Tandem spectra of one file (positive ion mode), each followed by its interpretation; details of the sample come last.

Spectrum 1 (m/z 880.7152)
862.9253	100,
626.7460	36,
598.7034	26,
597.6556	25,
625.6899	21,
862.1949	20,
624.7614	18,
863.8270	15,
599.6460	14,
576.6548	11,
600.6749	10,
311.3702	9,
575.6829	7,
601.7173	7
Tentative composition C52H99NO7P+. Retention 69.8 min.

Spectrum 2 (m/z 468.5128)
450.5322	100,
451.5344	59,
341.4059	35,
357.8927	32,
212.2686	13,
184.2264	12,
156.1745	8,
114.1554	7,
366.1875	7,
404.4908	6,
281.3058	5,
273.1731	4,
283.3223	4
The ion is C31H66NO+. A better scan would help confirm this. Much of the strong signal is not assigned to this ion. Retention 69.8 min.

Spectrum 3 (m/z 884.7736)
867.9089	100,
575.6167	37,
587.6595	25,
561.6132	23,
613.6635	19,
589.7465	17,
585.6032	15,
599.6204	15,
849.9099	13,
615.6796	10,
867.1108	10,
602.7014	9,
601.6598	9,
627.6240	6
Tentative composition C56H102NO6+. A better scan would help confirm this. Retention 69.8 min.

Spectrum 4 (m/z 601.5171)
601.5181	100 C39H69O4+ precursor,
95.0855	75 C7H11+,
109.1011	51 C8H13+,
121.1011	36 C9H13+,
135.1167	32 C10H15+,
97.1012	27 C7H13+,
123.1168	24 C9H15+,
149.1322	19 C11H17+,
93.0698	18 C7H9+,
107.0855	17 C8H11+,
265.2523	16 C18H33O+,
263.2367	14 C18H31O+,
137.1323	14 C10H17+,
111.1168	11 C8H15+
Likely formula C39H70O5 ([M+H-H2O]+, ion C39H69O4+). Retention 69.9 min.

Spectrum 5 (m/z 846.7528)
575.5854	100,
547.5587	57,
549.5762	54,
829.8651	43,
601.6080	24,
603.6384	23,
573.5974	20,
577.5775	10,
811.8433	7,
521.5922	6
The ion is C53H100NO6+. A better scan would help confirm this. Retention 69.9 min.

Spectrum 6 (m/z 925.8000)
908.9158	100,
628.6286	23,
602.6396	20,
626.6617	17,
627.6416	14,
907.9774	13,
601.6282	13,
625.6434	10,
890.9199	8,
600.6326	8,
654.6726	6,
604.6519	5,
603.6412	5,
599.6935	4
Tentative composition C59H106NO6+. What was isolated is the M+1 isotope of that ion. Retention 70.1 min.

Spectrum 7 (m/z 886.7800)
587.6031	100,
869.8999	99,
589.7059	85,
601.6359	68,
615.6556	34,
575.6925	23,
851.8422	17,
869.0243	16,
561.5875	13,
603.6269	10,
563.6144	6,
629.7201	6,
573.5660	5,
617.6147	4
The ion is C56H104NO6+. A better scan would help confirm this. Retention 70.2 min.

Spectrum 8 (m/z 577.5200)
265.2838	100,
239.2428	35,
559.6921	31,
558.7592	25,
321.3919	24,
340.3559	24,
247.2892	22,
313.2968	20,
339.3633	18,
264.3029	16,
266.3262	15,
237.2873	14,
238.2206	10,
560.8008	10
The ion is C37H69O4+. A better scan would help confirm this. Retention 70.2 min.

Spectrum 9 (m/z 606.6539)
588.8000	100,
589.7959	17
Reads as inorganic or metal-containing ion. A better scan would help confirm this. Retention 70.2 min.

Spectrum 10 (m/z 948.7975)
627.6462	100 C44H83O+,
931.9630	85,
625.6356	78,
649.6243	17 C46H81O+,
603.6785	16 C43H87+,
629.6643	11,
913.9150	10,
339.3215	10,
651.6306	9 C42H83O4+,
931.2419	7,
623.6526	5,
653.6917	5,
601.5919	5 C41H77O2+
Tentative composition C61H106NO6+. Retention 70.3 min.

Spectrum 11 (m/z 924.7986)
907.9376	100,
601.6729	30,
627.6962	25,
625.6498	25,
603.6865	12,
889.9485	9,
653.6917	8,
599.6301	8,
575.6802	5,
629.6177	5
Tentative composition C59H106NO6+. Much of the strong signal is not assigned to this ion. Retention 70.3 min.

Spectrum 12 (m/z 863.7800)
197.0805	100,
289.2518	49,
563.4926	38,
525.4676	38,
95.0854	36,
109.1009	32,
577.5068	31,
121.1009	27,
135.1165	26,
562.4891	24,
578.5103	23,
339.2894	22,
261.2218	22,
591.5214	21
By mass alone: 135.1165 C10H15+, 121.1009 C9H13+, 109.1009 C8H13+, 95.0854 C7H11+. Retention 70.3 min.

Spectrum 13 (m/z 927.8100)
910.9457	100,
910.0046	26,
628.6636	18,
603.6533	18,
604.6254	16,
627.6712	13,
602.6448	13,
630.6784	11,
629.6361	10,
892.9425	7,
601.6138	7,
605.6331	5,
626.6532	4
Tentative composition C58H107N2O6+. Another ion of the same compound would help confirm this. Much of the strong signal is not assigned to this ion. Retention 70.3 min.

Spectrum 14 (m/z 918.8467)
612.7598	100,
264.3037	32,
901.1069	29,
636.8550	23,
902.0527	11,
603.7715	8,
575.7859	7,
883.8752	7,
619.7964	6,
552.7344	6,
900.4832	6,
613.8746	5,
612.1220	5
Tentative composition C58H112NO6+. Retention 70.4 min.

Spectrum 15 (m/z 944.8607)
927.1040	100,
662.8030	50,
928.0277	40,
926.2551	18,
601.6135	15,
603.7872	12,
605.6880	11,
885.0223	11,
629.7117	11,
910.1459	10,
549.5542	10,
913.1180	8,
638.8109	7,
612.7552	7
Tentative composition C60H114NO6+. Retention 70.5 min.

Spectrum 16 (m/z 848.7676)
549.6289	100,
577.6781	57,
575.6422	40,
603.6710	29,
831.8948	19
The ion is C53H102NO6+. A better scan would help confirm this. Retention 70.5 min.

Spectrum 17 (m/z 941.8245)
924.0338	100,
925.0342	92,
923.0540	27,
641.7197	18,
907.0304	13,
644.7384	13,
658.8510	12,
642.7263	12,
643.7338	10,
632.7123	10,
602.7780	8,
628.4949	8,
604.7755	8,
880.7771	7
Tentative composition C59H109N2O6+. Another ion of the same compound would help confirm this. Much of the strong signal is not assigned to this ion. Retention 70.5 min.

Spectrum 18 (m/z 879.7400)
597.6155	100 C39H81O3+,
625.6323	43,
599.6134	16,
623.7168	14,
575.6027	11,
578.6678	10,
579.6546	8,
862.9027	7,
580.6688	6,
577.6328	6,
607.6981	6,
606.7712	6,
598.6168	5,
603.6593	5
Tentative composition C55H100NaO6+. Retention 70.6 min.

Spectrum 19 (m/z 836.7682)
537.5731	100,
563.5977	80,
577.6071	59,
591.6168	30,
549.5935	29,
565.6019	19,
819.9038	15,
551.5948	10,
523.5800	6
The ion is C52H102NO6+. A better scan would help confirm this. Retention 70.6 min.

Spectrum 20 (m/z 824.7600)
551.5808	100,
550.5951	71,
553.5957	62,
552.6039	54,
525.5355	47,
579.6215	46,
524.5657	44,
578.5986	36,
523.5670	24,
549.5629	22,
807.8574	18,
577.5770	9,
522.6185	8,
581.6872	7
Tentative composition C51H100NO6+. What was isolated is the M+2 isotope of that ion. Retention 70.6 min.

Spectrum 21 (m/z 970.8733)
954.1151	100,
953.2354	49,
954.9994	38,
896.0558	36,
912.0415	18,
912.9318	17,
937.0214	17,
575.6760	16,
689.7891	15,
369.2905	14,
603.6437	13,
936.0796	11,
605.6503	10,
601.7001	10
Tentative composition C62H116NO6+. A better scan would help confirm this. Much of the strong signal is not assigned to this ion. Retention 70.7 min.

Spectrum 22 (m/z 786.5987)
184.0384	100 C11H6NO2+,
767.9286	17,
768.9569	15
Tentative composition C44H85NO8P+. Likely class: Glycerophospholipids. Retention 70.7 min.

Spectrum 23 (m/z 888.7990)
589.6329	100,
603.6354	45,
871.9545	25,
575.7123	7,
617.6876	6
The ion is C56H106NO6+. A better scan would help confirm this. Retention 70.7 min.

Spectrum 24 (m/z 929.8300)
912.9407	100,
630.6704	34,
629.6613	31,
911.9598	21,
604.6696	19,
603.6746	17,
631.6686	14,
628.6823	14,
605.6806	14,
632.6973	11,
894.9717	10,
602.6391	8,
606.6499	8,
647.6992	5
Tentative composition C58H109N2O6+. Another ion of the same compound would help confirm this. Retention 70.7 min.

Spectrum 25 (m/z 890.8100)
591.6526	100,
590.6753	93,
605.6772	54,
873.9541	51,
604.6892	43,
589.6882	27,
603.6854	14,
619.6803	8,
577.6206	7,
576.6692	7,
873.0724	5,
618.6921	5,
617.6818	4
Tentative composition C56H106NO6+. What was isolated is the M+2 isotope of that ion. Retention 70.8 min.

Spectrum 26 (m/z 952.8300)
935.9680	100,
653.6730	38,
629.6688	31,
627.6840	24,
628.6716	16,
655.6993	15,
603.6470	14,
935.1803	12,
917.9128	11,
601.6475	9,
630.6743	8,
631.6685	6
Tentative composition C61H110NO6+. Retention 70.8 min.

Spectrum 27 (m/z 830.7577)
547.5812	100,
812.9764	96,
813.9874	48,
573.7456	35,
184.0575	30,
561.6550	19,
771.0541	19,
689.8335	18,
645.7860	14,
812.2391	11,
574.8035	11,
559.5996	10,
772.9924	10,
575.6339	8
Tentative composition C53H100NO5+. Retention 70.8 min.

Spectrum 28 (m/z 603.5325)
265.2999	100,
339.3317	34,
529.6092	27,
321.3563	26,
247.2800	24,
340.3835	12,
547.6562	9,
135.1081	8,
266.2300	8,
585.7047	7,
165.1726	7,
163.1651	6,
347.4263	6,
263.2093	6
The ion is C39H71O4+. A better scan would help confirm this. Retention 70.8 min.

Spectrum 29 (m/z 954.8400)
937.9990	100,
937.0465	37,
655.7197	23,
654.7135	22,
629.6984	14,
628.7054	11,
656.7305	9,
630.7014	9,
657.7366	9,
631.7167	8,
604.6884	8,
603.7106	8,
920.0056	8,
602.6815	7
Tentative composition C61H110NO6+. What was isolated is the M+2 isotope of that ion. Retention 70.9 min.

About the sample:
Species: Homo sapiens
MS platform: LTQ Orbitrap Velos
Study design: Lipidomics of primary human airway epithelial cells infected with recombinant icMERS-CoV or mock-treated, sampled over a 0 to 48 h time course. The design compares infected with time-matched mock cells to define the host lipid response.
Material: primary human airway epithelial cells
Time: 12 h
Extract: MPLEx chloroform/methanol, lipid phase
Method: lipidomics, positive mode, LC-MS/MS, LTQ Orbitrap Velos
Treatment: icMERS-CoV infection
Study: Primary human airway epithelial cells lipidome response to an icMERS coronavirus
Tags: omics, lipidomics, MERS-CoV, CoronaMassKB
